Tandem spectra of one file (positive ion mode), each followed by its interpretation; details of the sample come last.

{"title": 1, "precursor_mz": 104.1067, "charge_state": "1+", "moz": [104.107,60.081,58.066,59.073,91.953,59.979,66.055,59.930], "h": [100,43,28,3,2,1,1,1], "ann": ["C5H14NO+ precursor","C3H10N+ (loss of C2H4O)","C3H8N+ (loss of C2H6O)","","","","",""]}
Call: Tentatively Choline, C[N+](C)(C)CCO (C5H14NO, [M]+). Class: Organonitrogen compounds. Observed at 23.8 min. CE 53.
Possible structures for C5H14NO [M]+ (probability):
- 58% Choline, C[N+](C)(C)CCO
- 42% not listed

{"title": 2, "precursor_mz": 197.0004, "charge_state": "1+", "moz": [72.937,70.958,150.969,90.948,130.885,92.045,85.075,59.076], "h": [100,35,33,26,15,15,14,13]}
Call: Reads as inorganic or metal-containing ion. Observed at 23.8 min. CE 53.

{"title": 3, "precursor_mz": 114.0911, "moz": [114.092,55.055,68.049], "h": [100,15,13], "ann": ["C6H12NO+ precursor","C4H7+ (loss of C2H5NO)","C4H6N+ (loss of C2H6O)"]}
Call: Ion C6H12NO+, likely [M+H]+ of C6H11NO; structure open. This scan alone may not settle the call. The spectrum may be mixed. Observed at 23.8 min. CE 53.
Possible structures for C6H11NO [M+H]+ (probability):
- 37% Cyclohexanone oxime, ON=C1CCCCC1
- 3% 4-methylpent-2-enamide, CC(C)C=CC(N)=O
- 60% not listed

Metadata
Source: Rattus norvegicus
Acquired on: Thermo Q Exactive Orbitrap
Sample metadata: time: 3 weeks treatment; health: chronic social isolation (depression model); dose: 15 mg/kg/day; treatment: fluoxetine; material: serum; chromatography: HILIC; SeQuant ZIC-HILIC (150 x 2.1mm,5um)
Dataset: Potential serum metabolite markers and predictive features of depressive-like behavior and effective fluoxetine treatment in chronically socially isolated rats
